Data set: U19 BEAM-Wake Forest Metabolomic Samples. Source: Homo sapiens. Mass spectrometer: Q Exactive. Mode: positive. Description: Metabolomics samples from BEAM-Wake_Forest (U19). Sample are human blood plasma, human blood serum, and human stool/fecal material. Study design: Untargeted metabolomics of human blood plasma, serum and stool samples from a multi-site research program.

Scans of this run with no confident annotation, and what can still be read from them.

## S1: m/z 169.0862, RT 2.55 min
msms = {69.0339: (4, "C4H5O+ loss of C5H8O2"), 79.0545: (3, "C6H7+ loss of C3H6O3"), 81.0701: (7, "C6H9+ loss of C3H4O3"), 93.0700: (1, "C7H9+ loss of C2H4O3"), 95.0856: (6, "C7H11+ loss of C2H2O3"), 99.0442: (5, "C5H7O2+ loss of C4H6O"), 100.1122: 3, 105.0700: (2, "C8H9+ loss of CH2O2 + H2O"), 107.0857: (1, "C8H11+ loss of CH2O3"), 109.0650: (14, "C7H9O+ loss of C2H4O2"), 110.0683: 1, 111.0443: (7, "C6H7O2+ loss of C3H6O"), 111.0807: (3, "C7H11O+ loss of C2H2O2"), 123.0807: (12, "C8H11O+ loss of CH2O2"), 124.0840: 1, 124.1124: 5, 125.0967: (2, "C8H13O+ loss of CO2"), 125.1077: 6, 126.1280: 2, 127.0758: (2, "C7H11O2+ loss of C2H2O"), 128.0194: 2, 129.0550: (2, "C6H9O3+ loss of C3H4"), 140.1314: 2, 141.0914: (1, "C8H13O2+ loss of CO"), 142.1468: 1, 146.0301: 3, 151.0755: (3, "C9H11O2+ loss of H2O"), 169.0861: (100, "C9H13O3+ (precursor)")}
Identity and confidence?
Ion C9H13O3+, likely [M+H]+ of C9H12O3; structure open.
Chance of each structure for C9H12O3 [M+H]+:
- 3,5-dimethyl-5-(2-oxopropyl)furan-2-one, CC(=O)CC1(C)C=C(C)C(=O)O1 (11%)
- 3-methyl-2-(3-oxobutyl)-2H-furan-5-one, CC(=O)CCC1OC(=O)C=C1C (9%)
- 2-(3-oxobutyl)cyclopentane-1,3-dione, CC(=O)CCC1C(=O)CCC1=O (4%)
- CC(=O)CCC1=C(C)COC1=O (in silico) (4%)
- something else (72%)

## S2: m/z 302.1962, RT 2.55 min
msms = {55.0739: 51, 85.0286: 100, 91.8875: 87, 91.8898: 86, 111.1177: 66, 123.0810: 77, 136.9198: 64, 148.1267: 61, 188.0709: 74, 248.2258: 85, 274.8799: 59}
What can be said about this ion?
Tentative composition C15H28NO5+. This scan alone may not settle the call. Much of the strong signal is not assigned to this ion.

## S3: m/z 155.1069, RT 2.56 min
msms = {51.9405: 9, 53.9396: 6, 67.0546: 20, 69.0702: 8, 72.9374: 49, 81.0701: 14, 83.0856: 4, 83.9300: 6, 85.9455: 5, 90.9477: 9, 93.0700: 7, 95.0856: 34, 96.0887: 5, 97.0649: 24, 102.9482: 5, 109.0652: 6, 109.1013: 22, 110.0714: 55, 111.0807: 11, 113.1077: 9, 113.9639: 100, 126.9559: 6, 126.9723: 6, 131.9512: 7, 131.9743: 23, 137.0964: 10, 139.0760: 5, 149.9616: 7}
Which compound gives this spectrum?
Ion C9H15O2+, likely [M+H]+ of C9H14O2; structure open.

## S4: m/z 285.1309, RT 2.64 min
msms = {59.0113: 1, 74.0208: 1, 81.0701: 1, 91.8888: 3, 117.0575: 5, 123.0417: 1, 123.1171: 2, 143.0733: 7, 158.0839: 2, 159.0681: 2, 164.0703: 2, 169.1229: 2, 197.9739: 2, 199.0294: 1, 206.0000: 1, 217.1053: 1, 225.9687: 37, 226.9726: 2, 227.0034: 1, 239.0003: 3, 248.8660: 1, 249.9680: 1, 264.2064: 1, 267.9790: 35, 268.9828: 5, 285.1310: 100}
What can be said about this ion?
Tentative composition C12H22NaO6+. This ion alone may not settle the call.

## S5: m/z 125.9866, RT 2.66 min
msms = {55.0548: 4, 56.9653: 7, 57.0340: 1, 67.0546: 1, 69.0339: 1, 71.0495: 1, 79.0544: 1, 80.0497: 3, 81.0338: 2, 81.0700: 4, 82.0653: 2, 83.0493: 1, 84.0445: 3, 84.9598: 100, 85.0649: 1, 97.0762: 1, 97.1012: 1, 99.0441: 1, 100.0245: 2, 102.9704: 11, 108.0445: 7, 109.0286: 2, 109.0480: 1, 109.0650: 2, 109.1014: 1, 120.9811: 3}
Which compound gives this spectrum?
Likely calcium adduct ion: CaC3H4NO2+.

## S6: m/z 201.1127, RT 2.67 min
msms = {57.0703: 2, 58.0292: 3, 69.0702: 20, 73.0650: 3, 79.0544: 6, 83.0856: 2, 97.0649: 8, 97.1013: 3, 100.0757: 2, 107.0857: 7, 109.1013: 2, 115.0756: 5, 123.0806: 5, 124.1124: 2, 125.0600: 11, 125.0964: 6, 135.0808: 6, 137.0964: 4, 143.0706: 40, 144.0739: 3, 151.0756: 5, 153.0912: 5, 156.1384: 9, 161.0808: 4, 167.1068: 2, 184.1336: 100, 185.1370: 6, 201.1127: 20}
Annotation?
Tentative composition C10H17O4+. This scan alone may not settle the call. Much of the strong signal is not assigned to this ion.

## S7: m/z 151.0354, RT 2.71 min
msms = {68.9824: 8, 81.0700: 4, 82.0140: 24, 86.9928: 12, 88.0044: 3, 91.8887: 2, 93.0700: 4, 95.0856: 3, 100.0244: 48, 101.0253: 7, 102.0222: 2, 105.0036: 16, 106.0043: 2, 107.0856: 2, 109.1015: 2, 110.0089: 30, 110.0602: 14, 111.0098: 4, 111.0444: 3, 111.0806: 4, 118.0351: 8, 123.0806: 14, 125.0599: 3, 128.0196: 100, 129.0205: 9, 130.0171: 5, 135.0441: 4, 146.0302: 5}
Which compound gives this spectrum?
Likely magnesium adduct ion: MgC5H7N2O2+.

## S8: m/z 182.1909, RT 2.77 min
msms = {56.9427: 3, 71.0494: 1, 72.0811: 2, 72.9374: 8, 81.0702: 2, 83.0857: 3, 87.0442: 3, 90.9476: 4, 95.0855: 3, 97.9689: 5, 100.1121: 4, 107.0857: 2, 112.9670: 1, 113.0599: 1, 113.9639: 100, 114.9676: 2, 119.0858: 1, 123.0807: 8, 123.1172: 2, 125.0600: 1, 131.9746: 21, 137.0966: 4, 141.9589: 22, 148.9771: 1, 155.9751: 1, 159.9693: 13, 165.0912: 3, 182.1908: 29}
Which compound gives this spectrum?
Composition C12H24N+; not identified further. Much of the strong signal is not assigned to this ion.

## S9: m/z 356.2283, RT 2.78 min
msms = {59.0497: (38, "C3H7O+"), 72.0353: 2, 87.0441: (6, "C4H7O2+"), 89.0598: (11, "C4H9O2+"), 90.9767: 3, 101.0599: 4, 103.0391: (100, "C4H7O3+"), 103.0755: (11, "C5H11O2+"), 104.0424: 4, 117.0549: (34, "C5H9O3+"), 118.0582: 2, 119.0706: (5, "C5H11O3+"), 134.8722: 2, 140.0687: 4, 147.0656: (6, "C6H11O4+"), 147.1019: (4, "C7H15O3+"), 161.0807: (4, "C7H13O4+ loss of C8H21NO4"), 161.1173: (5, "C8H17O3+ loss of C7H17NO5"), 162.8408: 2, 205.1077: 4, 288.9212: 3, 296.9232: 2, 339.2019: (8, "C15H31O8+ loss of NH3")}
Annotation?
Tentatively CCOC(=O)COCCOCCOCCOCCOCCOC or a related isomer (C15H30O8, [M+NH4]+). Likely class: Carboxylic acids and derivatives.
Chance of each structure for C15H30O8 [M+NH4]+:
- CCOCCOCCOCCOCCOCCOCC(=O)OC (6%)
- CCOC(=O)COCCOCCOCCOCCOCCOC (6%)
- something else (88%)

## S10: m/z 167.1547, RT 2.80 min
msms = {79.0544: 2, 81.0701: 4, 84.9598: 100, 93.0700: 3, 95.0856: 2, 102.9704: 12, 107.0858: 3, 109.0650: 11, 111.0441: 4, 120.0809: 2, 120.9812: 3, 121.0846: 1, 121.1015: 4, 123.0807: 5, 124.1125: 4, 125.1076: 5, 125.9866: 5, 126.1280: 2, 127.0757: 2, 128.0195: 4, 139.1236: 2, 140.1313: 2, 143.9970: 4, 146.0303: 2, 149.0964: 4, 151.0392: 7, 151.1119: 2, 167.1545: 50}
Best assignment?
Tentative composition C10H19N2+. The call may need more than this one scan. Much of the strong signal is not assigned to this ion.

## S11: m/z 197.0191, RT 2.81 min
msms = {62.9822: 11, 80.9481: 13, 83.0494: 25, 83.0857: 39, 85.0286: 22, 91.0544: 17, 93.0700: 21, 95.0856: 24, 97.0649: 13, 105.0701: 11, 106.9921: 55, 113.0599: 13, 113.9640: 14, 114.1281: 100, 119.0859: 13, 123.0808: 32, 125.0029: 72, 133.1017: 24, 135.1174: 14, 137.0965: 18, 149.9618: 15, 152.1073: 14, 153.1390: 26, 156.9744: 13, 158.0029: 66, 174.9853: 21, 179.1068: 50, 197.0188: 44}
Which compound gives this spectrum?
No confident match or formula.

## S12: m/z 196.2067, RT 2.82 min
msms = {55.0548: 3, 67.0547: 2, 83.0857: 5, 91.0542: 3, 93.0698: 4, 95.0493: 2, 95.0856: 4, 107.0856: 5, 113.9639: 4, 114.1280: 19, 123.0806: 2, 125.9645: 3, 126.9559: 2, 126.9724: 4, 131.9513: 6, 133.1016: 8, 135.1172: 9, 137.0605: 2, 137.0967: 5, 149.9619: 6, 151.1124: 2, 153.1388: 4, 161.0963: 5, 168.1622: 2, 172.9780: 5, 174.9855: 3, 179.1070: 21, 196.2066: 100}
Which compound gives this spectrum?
Tentative composition C13H26N+. This scan alone may not settle the call.

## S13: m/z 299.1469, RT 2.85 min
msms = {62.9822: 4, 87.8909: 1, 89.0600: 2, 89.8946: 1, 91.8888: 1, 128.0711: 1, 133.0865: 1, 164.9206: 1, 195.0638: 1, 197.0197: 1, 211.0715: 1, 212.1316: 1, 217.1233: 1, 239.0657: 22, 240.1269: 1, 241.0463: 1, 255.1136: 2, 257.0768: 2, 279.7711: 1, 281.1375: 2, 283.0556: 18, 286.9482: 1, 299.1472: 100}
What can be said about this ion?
Tentative composition C13H24NaO6+. This ion alone may not settle the call.

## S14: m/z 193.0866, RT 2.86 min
msms = {58.0656: 23, 69.0703: (11, "C5H9+ loss of C6H4O3"), 72.0812: 8, 83.0493: (7, "C5H7O+ loss of C6H6O2"), 85.1195: 7, 91.0543: (9, "C7H7+ loss of C4H6O3"), 107.9600: 11, 119.0858: (16, "C9H11+ loss of C2H2O3"), 128.0197: 24, 129.0206: 8, 130.0170: 13, 133.0652: (10, "C9H9O+ loss of C2H4O2"), 133.1017: 17, 135.0444: (69, "C8H7O2+ loss of C3H6O"), 135.0809: (10, "C9H11O+ loss of C2H2O2"), 138.0665: 14, 141.9704: 8, 142.9032: 8, 145.0287: (8, "C9H5O2+ loss of C2H8O"), 149.0599: (12, "C9H9O2+ loss of C2H4O"), 149.0964: (9, "C10H13O+ loss of CO2"), 151.0390: (10, "C8H7O3+ loss of C3H6"), 164.0716: 7, 165.0550: (18, "C9H9O3+ loss of C2H4"), 169.9825: 7, 170.9735: 25, 175.0757: (11, "C11H11O2+ loss of H2O"), 193.0865: (100, "C11H13O3+ (precursor)")}
What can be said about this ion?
Composition C11H13O3+; not identified further. This scan alone may not settle the call.

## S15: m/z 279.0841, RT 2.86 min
msms = {69.0702: (2, "C5H9+"), 101.0235: (4, "C4H5O3+ loss of C8H11NaO3"), 108.0445: 2, 113.0597: (3, "C6H9O2+ loss of C6H7NaO4"), 115.0757: (3, "C6H11O2+ loss of C6H5NaO4"), 119.0858: 2, 122.0709: 2, 123.0803: (2, "C8H11O+ loss of C4H5NaO5"), 124.0872: 8, 125.0600: 2, 137.0964: (3, "C9H13O+ loss of C3H3NaO5"), 149.0235: (4, "C8H5O3+ loss of C4H11NaO3"), 156.0116: 5, 159.0650: (6, "C7H11O4+ loss of C5H5NaO2"), 165.0909: (5, "C10H13O2+ loss of C2H3NaO4"), 173.0808: (3, "C8H13O4+ loss of C4H3NaO2"), 197.1176: 5, 198.1205: 2, 201.0479: 2, 204.0442: 10, 215.1272: 3, 216.1314: 2, 217.0836: (3, "C11H14NaO3+ loss of CH2O3"), 245.1381: 7, 261.0735: (57, "C12H14NaO5+ loss of H2O"), 261.1335: 3, 262.0764: 7, 279.0838: (100, "C12H16NaO6+ (precursor)")}
Best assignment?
Tentative composition C12H16NaO6+.

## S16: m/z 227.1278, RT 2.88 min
msms = {79.0545: (9, "C6H7+ loss of C6H12O4"), 81.0701: (19, "C6H9+ loss of C6H10O4"), 90.9767: 100, 91.8896: 8, 95.0856: (26, "C7H11+ loss of C5H8O4"), 105.0699: (10, "C8H9+ loss of C4H10O4"), 109.0650: (16, "C7H9O+ loss of C5H10O3"), 113.0597: (6, "C6H9O2+ loss of C6H10O2"), 121.1014: (13, "C9H13+ loss of C3H6O4"), 123.0807: (73, "C8H11O+ loss of C4H8O3"), 124.0841: 8, 135.0809: (7, "C9H11O+ loss of C3H8O3"), 141.0916: (14, "C8H13O2+ loss of C4H6O2"), 149.0962: (9, "C10H13O+ loss of C2H6O3"), 151.0756: (17, "C9H11O2+ loss of C3H8O2"), 158.9641: 8, 163.1118: (10, "C11H15O+ loss of CH2O2 + H2O"), 163.9402: 21, 165.0549: (7, "C9H9O3+ loss of C3H10O"), 169.0862: (22, "C9H13O3+ loss of C3H6O"), 181.0349: 15, 181.1228: (7, "C11H17O2+ loss of CH2O2"), 187.0975: (7, "C9H15O4+ loss of C3H4"), 191.1072: (13, "C12H15O2+ loss of 2 H2O"), 199.0463: 6, 204.0512: 11, 209.1174: (8, "C12H17O3+ loss of H2O"), 227.1280: (25, "C12H19O4+ (precursor)")}
Identity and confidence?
Ion C12H19O4+, likely [M+H]+ of C12H18O4; structure open. This scan alone may not settle the call.

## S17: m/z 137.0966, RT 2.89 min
msms = {55.9349: 20, 56.9428: 13, 56.9652: 17, 61.9592: 9, 67.0546: (31, "C5H7+ loss of C4H6O"), 72.1038: 8, 72.9375: 12, 79.0545: (11, "C6H7+ loss of C3H6O"), 81.0700: (26, "C6H9+ loss of C3H4O"), 88.9685: 17, 91.0543: (50, "C7H7+ loss of C2H6O"), 93.0699: (50, "C7H9+ loss of C2H4O"), 95.0493: (15, "C6H7O+ loss of C3H6"), 95.0606: 9, 95.0856: (44, "C7H11+ loss of C2H2O"), 96.0445: 11, 97.0647: (14, "C6H9O+ loss of C3H4"), 102.9411: 10, 109.0652: (13, "C7H9O+ loss of C2H4"), 109.1013: (20, "C8H13+ loss of CO"), 111.0555: 15, 111.0924: 9, 113.9640: 25, 114.9715: 22, 119.0858: (19, "C9H11+ loss of H2O"), 121.1014: 15, 128.9511: 69, 137.0965: (100, "C9H13O+ (precursor)")}
Identity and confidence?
Composition C9H13O+; not identified further.

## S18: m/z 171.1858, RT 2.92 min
msms = {72.0447: 5, 72.0811: (12, "C4H10N+ loss of C6H13N"), 86.0966: (6, "C5H12N+ loss of C5H11N"), 88.9527: 4, 89.0710: 6, 89.9399: 4, 93.0700: (6, "C7H9+ loss of C3H14N2"), 95.0857: 7, 100.1122: (92, "C6H14N+ loss of C4H9N"), 101.1156: 6, 107.0856: 5, 109.1014: 8, 111.0806: 11, 113.1075: (25, "C6H13N2+ loss of C4H10"), 119.0859: 6, 122.0196: 4, 125.0964: 5, 128.1436: (6, "C8H18N+ loss of C2H5N"), 130.0084: 4, 130.9668: 15, 137.0966: 10, 141.1389: 4, 142.1468: 100, 143.1500: 10, 148.9771: 16, 150.0145: 4, 155.1070: 5, 171.1857: (19, "C10H23N2+ (precursor)")}
Best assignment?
Ion C10H23N2+, likely [M+H]+ of C10H22N2; structure open.
Chance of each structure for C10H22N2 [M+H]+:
- N,N,N',N'-tetraethylethene-1,2-diamine, CCN(C=CN(CC)CC)CC (17%)
- something else (83%)

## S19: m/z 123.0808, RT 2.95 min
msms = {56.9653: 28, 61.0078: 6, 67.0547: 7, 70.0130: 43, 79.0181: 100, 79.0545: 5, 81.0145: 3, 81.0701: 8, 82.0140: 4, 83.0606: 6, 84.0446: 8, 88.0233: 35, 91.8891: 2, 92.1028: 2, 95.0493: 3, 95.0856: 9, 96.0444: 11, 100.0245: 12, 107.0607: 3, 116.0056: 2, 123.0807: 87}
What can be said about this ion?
Ion C8H11O+, likely [M+H]+ of C8H10O; structure open.
